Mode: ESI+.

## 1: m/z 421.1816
267.1230 4 = C14H19O5+;
250.1157 21;
249.1106 100 = C14H17O4+;
237.1059 7;
231.1030 5 = C14H15O3+;
204.0779 4;
189.0551 5 = C11H9O3+;
170.0709 6;
167.0683 5 = C9H11O3+;
159.0790 9 = C11H11O+;
157.0623 5 = C11H9O+;
131.0845 5 = C10H11+;
129.0707 6 = C10H9+;
128.0613 8
Likely formula C22H28O8 ([M+H]+, ion C22H29O8+). (p = 0.80). It comes off at 160 s.
Possible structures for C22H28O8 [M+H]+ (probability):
  Lyoniresinol, COc1cc(C2c3c(cc(OC)c(O)c3OC)CC(CO)C2CO)cc(OC)c1O (0.13)
  something else (0.87)

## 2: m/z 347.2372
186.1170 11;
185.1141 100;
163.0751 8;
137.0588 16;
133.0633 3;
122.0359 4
Best ion formula, uncertain: C16H36NaO6+. (p = 0.87). It comes off at 175 s.

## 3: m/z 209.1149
209.1152 22 = C12H17O3+ precursor;
192.1120 15;
191.1443 20;
191.1052 41 = C12H15O2+ loss of H2O;
163.1098 22 = C11H15O+ loss of CH2O2;
151.0774 13;
149.1302 15;
149.0941 23 = C10H13O+ loss of C2H4O2;
149.0590 100 = C9H9O2+ loss of C3H8O;
145.0984 15;
119.0854 15 = C9H11+ loss of C3H6O3;
117.0680 15 = C9H9+ loss of C3H8O3;
111.0441 17 = C6H7O2+ loss of C6H10O;
105.0339 72 = C7H5O+
Best ion formula, uncertain: C12H17O3+. This scan alone may not settle the call. (p = 0.69). It comes off at 196 s.

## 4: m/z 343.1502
327.2890 7;
287.1855 6;
254.2586 6;
252.1685 6;
205.0744 6;
164.0788 24;
163.0735 100 = C10H11O2+;
156.1080 6;
144.0660 6;
127.1188 7;
126.1322 6;
106.0335 5;
105.0321 72 = C7H5O+;
104.1193 7
[M+H]+ of C20H22O5; a weak lead is Di(propylene glycol) dibenzoate, CC(COCC(C)OC(=O)c1ccccc1)OC(=O)c1ccccc1 or something close to it. This scan alone may not settle the call. (p = 0.65). It comes off at 452 s.
Possible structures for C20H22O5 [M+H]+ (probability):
  Di(propylene glycol) dibenzoate, CC(COCC(C)OC(=O)c1ccccc1)OC(=O)c1ccccc1 (0.44)
  2-(2-benzoyloxypropoxy)propyl benzoate, CC(COC(=O)c1ccccc1)OCC(C)OC(=O)c1ccccc1 (0.08)
  3-(3-benzoyloxypropoxy)propyl benzoate, O=C(OCCCOCCCOC(=O)c1ccccc1)c1ccccc1 (0.07)
  2-(1-benzoyloxypropan-2-yloxy)propyl benzoate, CC(COC(=O)c1ccccc1)OC(C)COC(=O)c1ccccc1 (0.06)
  something else (0.35)

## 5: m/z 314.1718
298.1507 6;
297.1478 28 = C19H21O3+ loss of NH3;
280.1973 6;
279.1902 7;
279.1353 7 = C19H19O2+ loss of H2O + NH3;
277.2148 6;
259.2039 6;
237.0894 6 = C16H13O2+ loss of C3H11NO;
209.1196 8;
153.0648 6;
150.0606 8;
149.0583 100 = C9H9O2+;
105.0343 22 = C7H5O+;
91.0579 6
Best ion formula, uncertain: C19H24NO3+. This scan alone may not settle the call. (p = 0.74). It comes off at 287 s.

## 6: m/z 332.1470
313.3095 4;
308.1508 4;
296.6763 4;
293.1800 4;
279.1531 4;
263.0944 5;
231.0621 4;
209.1142 4 = C12H17O3+;
199.1700 4;
151.0952 4;
150.0610 13;
149.0591 100 = C9H9O2+;
133.0870 4;
105.0317 27 = C7H5O+
[M+NH4]+ of C18H18O5; probably Diethylene glycol dibenzoate, O=C(OCCOCCOC(=O)c1ccccc1)c1ccccc1 or a near isomer. Likely class: Benzene and substituted derivatives. (p = 0.86). It comes off at 417 s.
Possible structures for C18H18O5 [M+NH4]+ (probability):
  Diethylene glycol dibenzoate, O=C(OCCOCCOC(=O)c1ccccc1)c1ccccc1 (0.47)
  something else (0.53)

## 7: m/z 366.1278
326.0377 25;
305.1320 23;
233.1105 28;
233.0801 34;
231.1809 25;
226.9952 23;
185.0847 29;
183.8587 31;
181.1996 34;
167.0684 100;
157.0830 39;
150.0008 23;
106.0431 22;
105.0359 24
Best ion formula, uncertain: C19H21NNaO5+. Another ion of the same compound would help confirm this. It comes off at 77 s.

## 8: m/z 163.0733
163.0749 77 = C10H11O2+ precursor;
150.1031 7;
141.9806 6;
139.9827 8;
139.0442 6;
131.0488 11 = C9H7O+ loss of CH4O;
129.9722 7;
128.0393 6;
127.0757 33;
122.0965 6;
121.0312 6;
117.0541 7;
106.0356 6;
105.0327 100 = C7H5O+ loss of C3H6O
Best ion formula, uncertain: C10H11O2+. This scan alone may not settle the call. (p = 0.83). It comes off at 47 s.
Possible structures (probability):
  Benzoylacetone, CC(=O)CC(=O)c1ccccc1 as [M+H]+ (0.28)
  Allyl benzoate, C=CCOC(=O)c1ccccc1 as [M+H]+ (0.14)
  3-hydroxypropyl benzoate, O=C(OCCCO)c1ccccc1 as [M+H-H2O]+ (0.04)
  something else (0.54)

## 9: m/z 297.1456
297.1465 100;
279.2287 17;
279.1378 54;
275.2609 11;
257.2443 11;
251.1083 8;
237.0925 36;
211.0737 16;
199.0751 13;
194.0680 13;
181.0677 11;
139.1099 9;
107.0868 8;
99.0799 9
Best ion formula, uncertain: C19H21O3+. It comes off at 287 s.

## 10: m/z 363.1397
345.1263 22;
282.1240 16;
224.0665 16;
191.0676 17 = C11H11O3+;
181.0479 23 = C9H9O4+;
167.0684 84 = C9H11O3+;
164.0765 20;
163.0739 100 = C10H11O2+;
153.0512 22;
152.0453 19;
125.0627 16;
118.0427 15;
106.0359 25;
105.0326 36 = C7H5O+
Best ion formula, uncertain: C19H23O7+. This scan alone may not settle the call. (p = 0.69). It comes off at 128 s.

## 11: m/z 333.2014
333.2027 10 = C18H30NaO4+ precursor;
315.1245 6;
312.1248 5;
299.2187 6;
279.2295 10;
277.2298 5;
170.0769 5;
151.0634 9;
150.0630 16;
149.0589 100 = C9H9O2+;
127.1121 6 = C8H15O+;
106.0391 9;
105.0329 23 = C7H5O+;
99.0817 5 = C6H11O+
Best ion formula, uncertain: C18H30NaO4+. Another ion of the same compound would help confirm this. (p = 0.82). It comes off at 294 s.

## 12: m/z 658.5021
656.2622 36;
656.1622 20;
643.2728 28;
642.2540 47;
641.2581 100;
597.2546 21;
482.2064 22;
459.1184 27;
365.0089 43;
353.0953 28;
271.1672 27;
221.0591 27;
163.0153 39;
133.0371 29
Best ion formula, uncertain: C33H72NO11+. This scan alone may not settle the call. It comes off at 393 s.

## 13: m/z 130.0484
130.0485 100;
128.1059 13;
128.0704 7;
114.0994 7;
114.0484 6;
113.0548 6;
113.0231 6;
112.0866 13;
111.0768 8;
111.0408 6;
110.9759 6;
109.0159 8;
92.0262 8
Best ion formula, uncertain: C5H8NO3+. Possibly formed in the source. It comes off at 21 s.

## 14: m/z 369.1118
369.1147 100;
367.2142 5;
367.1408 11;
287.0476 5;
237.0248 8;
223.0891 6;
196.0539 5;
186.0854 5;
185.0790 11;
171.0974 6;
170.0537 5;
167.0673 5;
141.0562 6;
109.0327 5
The ion is C15H22NaO9+. Another ion of the same compound would help confirm this. It comes off at 130 s.

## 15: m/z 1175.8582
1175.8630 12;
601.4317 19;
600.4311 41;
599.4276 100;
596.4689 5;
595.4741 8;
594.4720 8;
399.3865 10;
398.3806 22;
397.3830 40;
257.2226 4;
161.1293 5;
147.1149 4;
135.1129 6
Best ion formula, uncertain: C70H120NaO12+. Much of the strong signal is not assigned to this ion. It comes off at 501 s.

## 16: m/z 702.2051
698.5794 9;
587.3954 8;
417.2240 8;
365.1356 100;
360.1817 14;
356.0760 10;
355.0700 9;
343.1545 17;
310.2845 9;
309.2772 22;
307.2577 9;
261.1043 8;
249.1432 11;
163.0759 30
Reads as siloxane background ion. This scan alone may not settle the call. (p = 0.89). It comes off at 527 s.

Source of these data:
Source: Homo sapiens
Acquired on: maXis
This injection: material: skin swab
Project: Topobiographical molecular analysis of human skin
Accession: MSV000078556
